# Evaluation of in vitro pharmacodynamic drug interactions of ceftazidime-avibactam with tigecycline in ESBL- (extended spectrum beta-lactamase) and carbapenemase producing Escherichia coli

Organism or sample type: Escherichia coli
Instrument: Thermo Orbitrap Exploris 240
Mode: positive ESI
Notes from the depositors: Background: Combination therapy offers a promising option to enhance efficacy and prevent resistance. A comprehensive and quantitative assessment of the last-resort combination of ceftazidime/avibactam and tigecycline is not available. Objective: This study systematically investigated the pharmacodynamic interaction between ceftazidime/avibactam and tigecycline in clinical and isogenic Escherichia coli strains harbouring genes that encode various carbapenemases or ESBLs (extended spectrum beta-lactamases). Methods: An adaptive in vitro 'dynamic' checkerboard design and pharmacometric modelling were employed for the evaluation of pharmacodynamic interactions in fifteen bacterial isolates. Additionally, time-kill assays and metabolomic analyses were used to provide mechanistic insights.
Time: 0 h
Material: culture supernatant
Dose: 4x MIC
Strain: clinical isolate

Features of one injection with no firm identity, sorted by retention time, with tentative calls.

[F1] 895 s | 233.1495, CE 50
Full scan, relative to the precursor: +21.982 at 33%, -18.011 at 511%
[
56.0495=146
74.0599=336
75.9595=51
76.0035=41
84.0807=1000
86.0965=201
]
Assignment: Fragments with one fitting formula: 86.0965 C5H12N+, 84.0807 C5H10N+, 74.0599 C3H8NO+, 56.0495 C3H6N+. No formula scored well. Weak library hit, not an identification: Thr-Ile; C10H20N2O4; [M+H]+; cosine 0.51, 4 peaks.

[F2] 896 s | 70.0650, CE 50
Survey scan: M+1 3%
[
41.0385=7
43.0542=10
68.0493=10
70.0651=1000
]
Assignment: Ion formula C4H8N+; adduct and structure open. May be an in-source fragment. Estimated probability 0.99.
Peak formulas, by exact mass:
  41.0385: C3H5+ loss of CH3N
  43.0542: C3H7+ loss of HCN
  70.0651: precursor

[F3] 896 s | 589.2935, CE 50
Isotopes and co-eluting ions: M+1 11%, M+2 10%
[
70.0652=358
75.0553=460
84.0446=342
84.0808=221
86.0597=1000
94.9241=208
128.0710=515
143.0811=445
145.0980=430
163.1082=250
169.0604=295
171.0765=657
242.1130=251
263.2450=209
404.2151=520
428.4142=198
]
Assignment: Best ion formula, uncertain: C23H41N8O10+. Estimated probability 0.69.
Peak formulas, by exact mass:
  70.0652: C4H8N+
  75.0553: C2H7N2O+
  84.0446: C4H6NO+
  84.0808: C5H10N+
  86.0597: C4H8NO+
  128.0710: C6H10NO2+
  143.0811: C6H11N2O2+
  145.0980: C6H13N2O2+
  163.1082: C6H15N2O3+
  169.0604: C7H9N2O3+
  171.0765: C7H11N2O3+
  242.1130: C10H16N3O4+
  404.2151: C18H32N2O8+•

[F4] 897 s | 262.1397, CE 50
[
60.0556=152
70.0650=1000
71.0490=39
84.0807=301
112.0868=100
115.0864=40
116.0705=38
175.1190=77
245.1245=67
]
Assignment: [M+H]+ of C10H19N3O5; a weak lead is Alpha-Aspartyl-lysine, NCCCCC(NC(=O)C(N)CC(=O)O)C(=O)O or something close to it. Estimated probability 0.68. The spectrum may be mixed.
Peak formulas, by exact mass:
  70.0650: C4H8N+
  84.0807: C5H10N+
  112.0868: C5H10N3+

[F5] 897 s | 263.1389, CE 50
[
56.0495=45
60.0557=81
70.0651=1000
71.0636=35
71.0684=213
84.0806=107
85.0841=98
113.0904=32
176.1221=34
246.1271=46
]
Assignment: Likely formula C14H18N2O3 ([M+H]+, ion C14H19N2O3+). This scan alone may not settle the call. Estimated probability 0.82. The spectrum may be mixed.
Peak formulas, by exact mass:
  56.0495: C3H6N+
  70.0651: C4H8N+
  84.0806: C5H10N+

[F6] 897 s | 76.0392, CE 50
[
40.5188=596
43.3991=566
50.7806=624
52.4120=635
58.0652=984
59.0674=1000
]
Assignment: Best ion formula, uncertain: C2H6NO2+. Some main peaks are unassigned, so the spectrum may be mixed.

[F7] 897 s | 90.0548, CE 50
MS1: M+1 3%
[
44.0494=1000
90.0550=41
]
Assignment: [M+H]+ of C3H7NO2; best candidate, uncertain: Alanine, CC(N)C(=O)O. Class: Carboxylic acids and derivatives. Estimated probability 0.51.
Ranked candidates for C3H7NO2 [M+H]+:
  Alanine, CC(N)C(=O)O 0.51
  Sarcosine, CNCC(=O)O 0.13
  something else 0.36
Peak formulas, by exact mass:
  44.0494: C2H6N+ loss of CH2O2
  90.0550: precursor

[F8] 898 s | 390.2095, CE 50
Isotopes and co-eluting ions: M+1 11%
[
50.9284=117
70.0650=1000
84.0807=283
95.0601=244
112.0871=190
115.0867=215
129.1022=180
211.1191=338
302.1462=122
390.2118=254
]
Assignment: Likely formula C14H27N7O6 ([M+H]+, ion C14H28N7O6+). Estimated probability 0.77.
Peak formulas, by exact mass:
  70.0650: C4H8N+
  84.0807: C5H10N+
  95.0601: C5H7N2+
  112.0871: C5H10N3+
  115.0867: C5H11N2O+
  129.1022: C6H13N2O+
  211.1191: C9H15N4O2+
  302.1462: C11H20N5O5+ loss of C3H8N2O
  390.2118: precursor

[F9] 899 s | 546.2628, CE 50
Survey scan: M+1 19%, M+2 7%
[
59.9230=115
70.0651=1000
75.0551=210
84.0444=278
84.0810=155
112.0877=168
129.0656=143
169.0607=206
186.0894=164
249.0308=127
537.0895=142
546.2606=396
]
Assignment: Likely formula C20H35N9O9 ([M+H]+, ion C20H36N9O9+). Estimated probability 0.86.
Peak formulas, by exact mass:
  70.0651: C4H8N+
  75.0551: C2H7N2O+
  84.0444: C4H6NO+
  84.0810: C5H10N+
  112.0877: C5H10N3+
  129.0656: C5H9N2O2+
  169.0607: C7H9N2O3+
  546.2606: precursor

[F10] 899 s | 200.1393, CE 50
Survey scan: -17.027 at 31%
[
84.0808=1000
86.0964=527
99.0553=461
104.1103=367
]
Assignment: Likely formula C9H17N3O2 ([M+H]+, ion C9H18N3O2+). Estimated probability 0.73.
Peak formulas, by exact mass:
  84.0808: C5H10N+
  86.0964: C5H12N+
  99.0553: C4H7N2O+

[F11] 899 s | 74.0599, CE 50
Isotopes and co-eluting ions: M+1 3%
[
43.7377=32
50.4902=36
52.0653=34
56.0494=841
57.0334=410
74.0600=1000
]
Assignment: Ion formula C3H8NO+; adduct and structure open. Estimated probability 1.00.
Ranked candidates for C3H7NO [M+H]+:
  N-Methylacetamide, CNC(C)=O 0.13
  2-aminoprop-2-en-1-ol, C=C(N)CO 0.13
  Propanamide, CCC(N)=O 0.12
  Aminoacetone, CC(=O)CN 0.09
  3-aminoprop-2-en-1-ol, NC=CCO 0.07
  something else 0.46
Peak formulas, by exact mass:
  56.0494: C3H6N+ loss of H2O
  57.0334: C3H5O+ loss of NH3
  74.0600: precursor

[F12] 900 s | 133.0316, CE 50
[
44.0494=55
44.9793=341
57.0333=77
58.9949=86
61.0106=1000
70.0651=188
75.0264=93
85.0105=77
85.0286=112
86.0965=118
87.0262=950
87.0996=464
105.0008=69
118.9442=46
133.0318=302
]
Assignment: Neutral losses: CH2O2 to 87.0262. Fragments with one fitting formula: 85.0286 C4H5O2+, 57.0333 C3H5O+. No formula scored well. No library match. The spectrum may be mixed.

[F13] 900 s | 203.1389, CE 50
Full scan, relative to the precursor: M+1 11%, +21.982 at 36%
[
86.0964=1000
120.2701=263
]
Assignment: Likely formula C9H18N2O3 ([M+H]+, ion C9H19N2O3+). This scan alone may not settle the call. Estimated probability 0.93.
Ranked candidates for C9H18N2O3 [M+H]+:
  Ala-Ile, CCC(C)C(NC(=O)C(C)N)C(=O)O 0.22
  Ala-Leu, CC(C)CC(NC(=O)C(C)N)C(=O)O 0.04
  something else 0.74
Peak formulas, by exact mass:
  86.0964: C5H12N+

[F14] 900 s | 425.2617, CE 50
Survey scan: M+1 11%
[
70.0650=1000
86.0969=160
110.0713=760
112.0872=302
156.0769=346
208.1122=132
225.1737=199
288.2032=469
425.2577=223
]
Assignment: [M+H]+ of C18H32N8O4; a weak lead is CCC(C)C(NC(=O)C(N)CCCN=C(N)N)C(=O)NC(Cc1cnc[nH]1)C(=O)O or something close to it. Estimated probability 0.52.
Peak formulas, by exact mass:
  70.0650: C4H8N+
  86.0969: C5H12N+
  110.0713: C5H8N3+
  112.0872: C5H10N3+
  156.0769: C6H10N3O2+
  288.2032: C12H26N5O3+
  425.2577: precursor

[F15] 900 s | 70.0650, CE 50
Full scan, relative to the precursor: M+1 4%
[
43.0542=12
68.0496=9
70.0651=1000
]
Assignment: Ion formula C4H8N+; adduct and structure open. Estimated probability 0.99.
Peak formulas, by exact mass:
  43.0542: C3H7+ loss of HCN
  70.0651: precursor
